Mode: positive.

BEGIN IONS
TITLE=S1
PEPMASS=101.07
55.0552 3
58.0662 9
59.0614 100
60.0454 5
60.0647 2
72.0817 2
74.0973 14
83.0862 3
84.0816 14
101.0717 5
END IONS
By mass alone: 60.0454 C2H6NO+, 59.0614 C2H7N2+. No formula scored well. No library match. tR 7.0 min.

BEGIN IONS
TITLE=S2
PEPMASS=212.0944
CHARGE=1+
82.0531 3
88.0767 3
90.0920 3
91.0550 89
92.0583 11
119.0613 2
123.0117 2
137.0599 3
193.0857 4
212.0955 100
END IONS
By mass alone: 91.0550 C7H7+. No formula scored well. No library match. tR 7.0 min.

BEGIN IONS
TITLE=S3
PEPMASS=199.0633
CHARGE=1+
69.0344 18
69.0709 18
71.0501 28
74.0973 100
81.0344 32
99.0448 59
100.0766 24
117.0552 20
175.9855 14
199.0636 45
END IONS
By mass alone: 81.0344 C5H5O+, 71.0501 C4H7O+, 69.0709 C5H9+, 69.0344 C4H5O+. No formula scored well. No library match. tR 7.0 min.

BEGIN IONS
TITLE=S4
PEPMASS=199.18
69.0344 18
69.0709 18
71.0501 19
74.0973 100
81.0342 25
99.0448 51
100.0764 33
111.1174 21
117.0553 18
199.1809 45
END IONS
By mass alone: 111.1174 C8H15+, 100.0764 C5H10NO+, 74.0973 C4H12N+, 71.0501 C4H7O+, 69.0709 C5H9+, 69.0344 C4H5O+. No formula scored well. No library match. tR 7.1 min.

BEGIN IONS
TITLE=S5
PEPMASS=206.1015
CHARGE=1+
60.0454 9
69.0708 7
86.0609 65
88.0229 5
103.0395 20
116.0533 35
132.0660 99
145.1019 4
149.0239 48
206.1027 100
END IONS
By mass alone: 132.0660 C5H10NO3+, 103.0395 C4H7O3+, 86.0609 C4H8NO+, 69.0708 C5H9+, 60.0454 C2H6NO+. No formula scored well. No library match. tR 7.1 min.

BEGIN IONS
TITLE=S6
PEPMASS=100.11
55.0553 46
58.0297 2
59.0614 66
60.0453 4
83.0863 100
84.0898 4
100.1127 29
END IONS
No formula scored well. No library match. tR 7.1 min.

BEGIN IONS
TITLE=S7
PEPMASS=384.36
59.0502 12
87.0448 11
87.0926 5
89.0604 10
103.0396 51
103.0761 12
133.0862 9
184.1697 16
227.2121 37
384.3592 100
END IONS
By mass alone: 103.0761 C5H11O2+, 103.0396 C4H7O3+, 89.0604 C4H9O2+, 87.0926 C4H11N2+, 87.0448 C4H7O2+, 59.0502 C3H7O+. No formula scored well. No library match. tR 7.2 min.

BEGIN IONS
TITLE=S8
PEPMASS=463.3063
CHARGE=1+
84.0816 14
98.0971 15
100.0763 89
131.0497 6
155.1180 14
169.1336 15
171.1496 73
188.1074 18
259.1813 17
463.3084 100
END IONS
By mass alone: 100.0763 C5H10NO+, 98.0971 C6H12N+, 84.0816 C5H10N+. No formula scored well. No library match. tR 7.2 min.

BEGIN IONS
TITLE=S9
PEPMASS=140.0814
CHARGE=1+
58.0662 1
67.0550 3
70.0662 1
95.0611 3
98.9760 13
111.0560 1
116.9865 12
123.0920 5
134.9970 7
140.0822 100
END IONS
By mass alone: 111.0560 C5H7N2O+, 95.0611 C5H7N2+, 70.0662 C4H8N+, 67.0550 C5H7+, 58.0662 C3H8N+. No formula scored well. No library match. tR 7.2 min.

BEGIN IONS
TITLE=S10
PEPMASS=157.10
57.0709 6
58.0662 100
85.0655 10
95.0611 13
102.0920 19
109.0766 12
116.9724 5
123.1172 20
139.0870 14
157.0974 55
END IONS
By mass alone: 58.0662 C3H8N+, 57.0709 C4H9+. No formula scored well. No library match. tR 7.2 min.

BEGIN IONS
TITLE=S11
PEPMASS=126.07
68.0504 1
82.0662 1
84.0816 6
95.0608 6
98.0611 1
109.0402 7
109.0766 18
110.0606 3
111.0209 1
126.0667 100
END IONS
No formula scored well. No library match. tR 7.2 min.

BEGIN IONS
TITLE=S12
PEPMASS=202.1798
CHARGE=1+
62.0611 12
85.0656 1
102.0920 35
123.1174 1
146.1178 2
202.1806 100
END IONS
By mass alone: 102.0920 C5H12NO+, 62.0611 C2H8NO+. No formula scored well. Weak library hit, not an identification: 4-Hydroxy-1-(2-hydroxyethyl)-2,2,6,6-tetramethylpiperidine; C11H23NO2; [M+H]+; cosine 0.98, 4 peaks. tR 7.2 min.

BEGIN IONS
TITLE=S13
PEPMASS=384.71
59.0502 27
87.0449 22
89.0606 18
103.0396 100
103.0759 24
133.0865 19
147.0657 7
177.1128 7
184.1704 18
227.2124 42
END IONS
By mass alone: 133.0865 C6H13O3+, 103.0759 C5H11O2+, 103.0396 C4H7O3+, 89.0606 C4H9O2+, 87.0449 C4H7O2+, 59.0502 C3H7O+. No formula scored well. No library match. tR 7.3 min.

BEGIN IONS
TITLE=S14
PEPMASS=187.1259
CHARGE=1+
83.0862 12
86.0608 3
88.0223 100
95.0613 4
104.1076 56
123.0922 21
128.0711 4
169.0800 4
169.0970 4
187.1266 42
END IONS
By mass alone: 83.0862 C6H11+. No formula scored well. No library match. tR 7.3 min.

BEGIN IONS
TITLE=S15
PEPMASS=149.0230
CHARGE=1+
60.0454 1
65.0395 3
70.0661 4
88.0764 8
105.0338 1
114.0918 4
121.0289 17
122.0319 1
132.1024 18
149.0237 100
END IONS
By mass alone: 70.0661 C4H8N+, 65.0395 C5H5+. No formula scored well. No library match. tR 7.3 min.

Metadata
Source: Pseudomonas_sp
Acquired on: Q Exactive
Preparation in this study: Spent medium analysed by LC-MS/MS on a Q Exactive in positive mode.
Study design: Heterotrophic bacterial isolates from Avena (oat) rhizosphere were grown in plant exudate medium to study which exudate compounds they take up. Spent medium of each isolate is compared with a control spent medium without bacteria.
Treatment: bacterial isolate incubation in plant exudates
Strain: URHB0015
Material: spent medium
Method: Q Exactive, positive mode, LC-MS/MS
Title: Avena isolates exudates uptake
